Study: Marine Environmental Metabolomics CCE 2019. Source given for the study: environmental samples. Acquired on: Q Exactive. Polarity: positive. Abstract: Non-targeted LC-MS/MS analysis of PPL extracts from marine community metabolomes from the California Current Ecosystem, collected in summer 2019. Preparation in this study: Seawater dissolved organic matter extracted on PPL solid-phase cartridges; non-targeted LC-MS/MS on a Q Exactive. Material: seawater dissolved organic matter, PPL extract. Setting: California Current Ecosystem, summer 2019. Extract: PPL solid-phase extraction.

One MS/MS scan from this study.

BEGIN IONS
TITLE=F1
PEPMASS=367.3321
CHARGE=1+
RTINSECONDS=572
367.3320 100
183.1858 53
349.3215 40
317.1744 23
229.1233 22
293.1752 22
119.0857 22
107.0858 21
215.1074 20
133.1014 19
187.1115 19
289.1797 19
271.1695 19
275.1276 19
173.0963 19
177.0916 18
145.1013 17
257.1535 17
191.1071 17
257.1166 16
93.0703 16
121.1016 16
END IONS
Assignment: Best ion formula, uncertain: C22H43N2O2+.
Fragment ions: 367.3320 C22H43N2O2+ (precursor); 349.3215 C22H41N2O+ (H2O lost); 191.1071 C12H15O2+; 187.1115 C13H15O+; 183.1858 C11H23N2+; 177.0916 C11H13O2+; 173.0963 C12H13O+; 145.1013 C11H13+; 133.1014 C10H13+; 121.1016 C9H13+; 119.0857 C9H11+; 107.0858 C8H11+; 93.0703 C7H9+
